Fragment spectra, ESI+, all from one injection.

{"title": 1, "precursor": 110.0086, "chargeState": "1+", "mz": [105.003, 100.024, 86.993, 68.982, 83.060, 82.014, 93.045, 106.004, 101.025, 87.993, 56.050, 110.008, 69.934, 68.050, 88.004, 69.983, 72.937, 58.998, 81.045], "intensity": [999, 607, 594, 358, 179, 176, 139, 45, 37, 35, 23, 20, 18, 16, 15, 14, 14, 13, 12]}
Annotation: Probably not a sample metabolite as such: magnesium adduct ion, MgC3H4NO2+. RT = 0.2 min

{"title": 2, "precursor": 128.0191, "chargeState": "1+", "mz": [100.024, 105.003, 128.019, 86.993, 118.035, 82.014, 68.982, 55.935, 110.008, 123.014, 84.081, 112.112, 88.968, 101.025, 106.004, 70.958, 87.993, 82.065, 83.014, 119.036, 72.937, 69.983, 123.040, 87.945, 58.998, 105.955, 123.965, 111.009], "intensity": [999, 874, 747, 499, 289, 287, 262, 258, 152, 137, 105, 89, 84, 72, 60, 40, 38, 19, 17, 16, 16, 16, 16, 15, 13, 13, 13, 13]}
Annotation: Probably not a sample metabolite as such: magnesium adduct ion, MgC3H6NO3+. RT = 0.2 min

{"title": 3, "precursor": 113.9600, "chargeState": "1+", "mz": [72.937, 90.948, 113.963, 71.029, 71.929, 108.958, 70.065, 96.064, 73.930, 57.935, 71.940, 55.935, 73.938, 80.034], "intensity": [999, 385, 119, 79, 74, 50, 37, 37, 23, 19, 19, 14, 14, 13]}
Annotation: Reads as inorganic or metal-containing ion. RT = 0.2 min

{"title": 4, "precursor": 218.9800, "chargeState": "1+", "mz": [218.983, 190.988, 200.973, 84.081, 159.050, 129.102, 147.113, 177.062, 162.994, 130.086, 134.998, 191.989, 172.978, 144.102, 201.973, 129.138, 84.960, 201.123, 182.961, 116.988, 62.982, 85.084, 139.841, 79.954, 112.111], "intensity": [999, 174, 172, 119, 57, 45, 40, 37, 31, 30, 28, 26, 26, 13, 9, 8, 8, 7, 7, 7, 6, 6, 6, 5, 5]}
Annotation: No confident formula. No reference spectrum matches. RT = 0.2 min

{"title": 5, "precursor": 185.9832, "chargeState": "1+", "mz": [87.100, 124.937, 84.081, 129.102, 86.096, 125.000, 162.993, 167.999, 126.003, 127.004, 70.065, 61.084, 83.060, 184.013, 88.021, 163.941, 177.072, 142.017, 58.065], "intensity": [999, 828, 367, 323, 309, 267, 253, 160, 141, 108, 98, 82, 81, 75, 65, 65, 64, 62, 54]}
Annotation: Reads as inorganic or metal-containing ion. A better scan would help confirm this. RT = 0.2 min

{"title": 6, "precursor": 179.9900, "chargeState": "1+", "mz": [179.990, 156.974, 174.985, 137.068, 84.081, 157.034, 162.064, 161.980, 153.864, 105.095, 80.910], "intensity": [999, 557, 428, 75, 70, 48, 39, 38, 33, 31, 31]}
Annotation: Reads as inorganic or metal-containing ion. RT = 0.2 min

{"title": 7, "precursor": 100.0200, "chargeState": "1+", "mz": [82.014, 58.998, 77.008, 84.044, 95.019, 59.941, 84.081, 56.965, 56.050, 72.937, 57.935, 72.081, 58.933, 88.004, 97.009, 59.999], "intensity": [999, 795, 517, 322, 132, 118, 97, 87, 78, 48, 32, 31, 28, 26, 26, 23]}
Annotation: No confident formula. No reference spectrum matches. RT = 0.2 min

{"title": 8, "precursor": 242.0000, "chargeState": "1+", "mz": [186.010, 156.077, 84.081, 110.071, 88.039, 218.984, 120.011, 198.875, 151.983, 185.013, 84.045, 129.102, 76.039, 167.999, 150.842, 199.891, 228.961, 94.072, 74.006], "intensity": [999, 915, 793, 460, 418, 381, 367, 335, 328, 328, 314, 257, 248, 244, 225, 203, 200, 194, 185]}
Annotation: Reads as inorganic or metal-containing ion. A better scan would help confirm this. RT = 0.2 min

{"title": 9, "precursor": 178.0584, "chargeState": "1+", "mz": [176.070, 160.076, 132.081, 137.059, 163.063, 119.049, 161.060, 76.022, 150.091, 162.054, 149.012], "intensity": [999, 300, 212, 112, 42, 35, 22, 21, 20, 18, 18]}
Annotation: Composition C6H9N3NaO2+; not identified further. A better scan would help confirm this. RT = 0.3 min

{"title": 10, "precursor": 296.0651, "chargeState": "1+", "mz": [104.107, 236.992, 296.065, 86.096, 203.053, 105.110], "intensity": [999, 260, 220, 154, 17, 16], "ion": ["C5H14NO+ choline", "C5H11KO6P+ (loss of C3H9N)", "precursor", "C5H12N+", "", ""]}
Annotation: Likely Glycero-3-phosphocholine, C[N+](C)(C)CCOP(=O)([O-])OCC(O)CO (C8H20NO6P, [M+K]+). Likely class: Glycerophospholipids. RT = 0.3 min.
Possible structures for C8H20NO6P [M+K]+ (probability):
  Glycero-3-phosphocholine, C[N+](C)(C)CCOP(=O)([O-])OCC(O)CO, p=0.87
  other, p=0.13

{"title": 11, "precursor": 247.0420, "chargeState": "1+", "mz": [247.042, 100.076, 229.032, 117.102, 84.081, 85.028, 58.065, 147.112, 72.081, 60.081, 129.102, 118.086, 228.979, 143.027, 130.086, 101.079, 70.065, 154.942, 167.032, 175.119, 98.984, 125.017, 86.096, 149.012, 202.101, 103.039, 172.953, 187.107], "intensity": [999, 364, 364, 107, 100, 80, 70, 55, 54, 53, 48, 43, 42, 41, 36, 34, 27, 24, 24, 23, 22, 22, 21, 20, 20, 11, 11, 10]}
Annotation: Neutral losses: H2O to 229.032. Low-mass fragments fit 85.028 C4H5O2+. Often a marker: 85.028 (the acylcarnitine marker); isomers are possible. Candidate ion formulas, none certain: C5H15N2O5S2+ (score 0.21, explains 68%); C8H12ClN4OS+ (score 0.15, explains 40%). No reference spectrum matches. RT = 0.3 min

{"title": 12, "precursor": 222.0290, "chargeState": "1+", "mz": [222.029, 162.955, 86.096, 197.951, 198.985, 176.070, 215.961, 163.075, 149.012, 199.991, 179.991, 184.012, 217.963, 104.107, 156.975, 74.060, 195.937, 60.045, 197.936, 109.028, 199.952, 84.080, 198.955, 131.051, 216.964, 91.054, 213.946, 95.930], "intensity": [999, 910, 879, 280, 245, 116, 102, 68, 61, 59, 57, 56, 51, 49, 47, 42, 40, 40, 38, 37, 36, 34, 32, 32, 31, 31, 30, 28], "ion": ["precursor", "C2H5KO4P+ (loss of C3H9N)", "C5H12N+", "", "", "", "", "", "", "", "", "", "", "C5H14NO+", "", "C3H8NO+", "", "C2H6NO+", "", "", "", "", "", "", "", "", "", ""]}
Annotation: Tentatively Phosphocholine, C[N+](C)(C)CCOP(=O)([O-])O (C5H14NO4P, [M+K]+). Likely class: Organic phosphoric acids and derivatives. RT = 0.3 min.
Possible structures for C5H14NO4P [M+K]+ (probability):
  Phosphocholine, C[N+](C)(C)CCOP(=O)([O-])O, p=0.62
  other, p=0.38

{"title": 13, "precursor": 196.0965, "chargeState": "1+", "mz": [196.097, 178.086, 176.070, 160.075, 74.060, 172.952, 132.081, 179.090, 123.044, 154.941, 137.059, 190.963, 165.054, 181.073, 177.074, 188.924, 190.925], "intensity": [999, 988, 305, 131, 116, 107, 87, 58, 49, 38, 38, 37, 29, 28, 24, 12, 10], "ion": ["precursor", "C10H12NO2+ (loss of H2O)", "", "C10H10NO+ (loss of 2 H2O)", "C3H8NO+", "", "C9H10N+ (loss of CH2O2 + H2O)", "", "C7H7O2+ (loss of C3H7NO)", "", "", "", "", "", "", "", ""]}
Annotation: Tentatively N-methyl-4,6,7-trihydroxy-1,2,3,4-tetrahydroisoquinoline, CN1Cc2cc(O)c(O)cc2C(O)C1 (C10H13NO3, [M+H]+). RT = 0.3 min.
Possible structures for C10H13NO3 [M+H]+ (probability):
  N-methyl-4,6,7-trihydroxy-1,2,3,4-tetrahydroisoquinoline, CN1Cc2cc(O)c(O)cc2C(O)C1, p=0.55
  2-methyl-3,4-dihydro-1H-isoquinoline-4,7,8-triol, CN1Cc2c(ccc(O)c2O)C(O)C1, p=0.09
  CN1Cc2cc(O)c(O)cc2CC1O (in silico), p=0.03
  other, p=0.33

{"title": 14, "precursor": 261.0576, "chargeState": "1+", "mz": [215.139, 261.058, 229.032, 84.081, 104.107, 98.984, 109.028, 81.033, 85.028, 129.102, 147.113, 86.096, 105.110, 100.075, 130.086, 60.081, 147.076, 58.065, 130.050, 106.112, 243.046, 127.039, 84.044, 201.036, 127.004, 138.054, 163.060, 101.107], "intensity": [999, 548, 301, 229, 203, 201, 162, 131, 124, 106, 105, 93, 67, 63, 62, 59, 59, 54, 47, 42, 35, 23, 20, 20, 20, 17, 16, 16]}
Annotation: Neutral losses: CH4O to 229.032. Low-mass fragments fit 109.028 C6H5O2+, 85.028 C4H5O2+, 81.033 C5H5O+, 60.081 C3H10N+, 58.065 C3H8N+. No confident formula. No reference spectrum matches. RT = 0.3 min

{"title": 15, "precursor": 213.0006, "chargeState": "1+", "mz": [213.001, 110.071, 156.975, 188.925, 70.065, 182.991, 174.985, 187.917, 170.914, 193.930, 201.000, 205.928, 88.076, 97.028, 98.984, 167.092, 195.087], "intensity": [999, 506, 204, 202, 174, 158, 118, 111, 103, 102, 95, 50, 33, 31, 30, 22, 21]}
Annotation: Reads as metal adduct ion. RT = 0.3 min

{"title": 16, "precursor": 355.0740, "chargeState": "1+", "mz": [177.033, 131.045, 130.050, 235.021, 355.075, 179.048, 211.020, 209.004, 85.040, 162.022, 92.016, 131.993, 113.034, 143.045, 76.022, 107.993, 76.039, 112.040, 178.036, 160.006, 99.055, 74.006, 181.820, 59.888], "intensity": [999, 476, 310, 263, 224, 150, 150, 128, 117, 117, 109, 41, 38, 35, 34, 34, 32, 31, 28, 23, 23, 21, 17, 15], "ion": ["C5H9N2O3S+", "C4H7N2O3+", "C5H8NO3+", "C7H11N2O3S2+", "precursor", "C5H11N2O3S+", "C5H11N2O3S2+", "C5H9N2O3S2+", "C3H5N2O+", "C5H8NO3S+", "C2H6NOS+", "", "", "", "", "", "", "", "", "", "", "", "", ""]}
Annotation: [M+H]+ of C10H18N4O6S2; probably Cys-Gly disulfide, NC(CSSCC(N)C(=O)NCC(=O)O)C(=O)NCC(=O)O or a near isomer. Likely class: Carboxylic acids and derivatives. RT = 0.3 min.
Possible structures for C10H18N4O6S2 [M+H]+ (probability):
  Cys-Gly disulfide, NC(CSSCC(N)C(=O)NCC(=O)O)C(=O)NCC(=O)O, p=0.74
  other, p=0.26

{"title": 17, "precursor": 169.0354, "chargeState": "1+", "mz": [169.035, 141.040, 126.030, 128.951, 152.009, 146.961, 98.035, 70.040, 152.071, 88.968, 137.049, 135.044, 70.958, 99.019, 55.029, 107.049, 96.019, 144.040, 144.998, 142.044, 110.071, 153.068, 124.014], "intensity": [999, 304, 113, 97, 94, 63, 37, 25, 18, 16, 14, 11, 10, 9, 9, 8, 8, 7, 7, 6, 6, 6, 6], "ion": ["precursor", "C4H5N4O2+ (loss of CO)", "C4H4N3O2+ (loss of HNCO)", "", "", "", "C3H4N3O+ (loss of C2HNO2)", "", "", "", "", "", "", "", "", "", "", "", "", "", "", "", ""]}
Annotation: Likely Uric acid, O=c1[nH]c(=O)c2[nH]c(O)nc2[nH]1 (C5H4N4O3, [M+H]+). Likely class: Imidazopyrimidines. RT = 0.3 min.
Possible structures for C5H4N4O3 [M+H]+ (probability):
  Uric acid, O=c1[nH]c(=O)c2[nH]c(O)nc2[nH]1, p=0.87
  2,4-dihydro-1H-pyrazolo[4,3-d]pyrimidine-3,5,7-trione, O=c1[nH]c(=O)c2[nH][nH]c(=O)c2[nH]1, p=0.03
  other, p=0.10

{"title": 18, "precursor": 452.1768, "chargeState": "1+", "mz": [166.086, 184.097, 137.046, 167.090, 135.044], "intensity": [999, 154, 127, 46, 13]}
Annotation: Candidate ion formulas, none certain: C19H26N5O8+ (score 0.54, explains 100%). Top candidate: [M+H]+ of C19H25N5O8. Assuming C19H26N5O8+: fragment formulas: 184.097 C9H14NO3+, 166.086 C9H12NO2+, 137.046 C5H5N4O+. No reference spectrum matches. RT = 0.4 min

{"title": 19, "precursor": 132.1017, "chargeState": "1+", "mz": [86.096, 90.055, 72.937, 113.963, 87.100, 87.026, 87.055, 132.101, 114.066, 91.058, 90.903, 90.947, 61.011, 69.070], "intensity": [999, 741, 75, 40, 29, 28, 25, 18, 17, 15, 15, 14, 12, 12], "ion": ["C5H12N+ (loss of CH2O2)", "C3H8NO2+ (loss of C3H6)", "", "", "", "", "", "precursor", "", "", "", "", "", ""]}
Annotation: Tentatively Leucine, CC(C)CC(N)C(=O)O or a related isomer (C6H13NO2, [M+H]+). Likely class: Carboxylic acids and derivatives. RT = 0.4 min.
Possible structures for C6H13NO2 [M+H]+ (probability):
  Leucine, CC(C)CC(N)C(=O)O, p=0.55
  Isoleucine, CCC(C)C(N)C(=O)O, p=0.06
  other, p=0.39

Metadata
Organism: Mus musculus
Instrument: Q Exactive
Material: adrenal gland
Method: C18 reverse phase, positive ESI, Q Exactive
Extract: methanol-water (1:1)
Sex: female
Dataset: ABX 3D Mouse Plates 17-21
Repository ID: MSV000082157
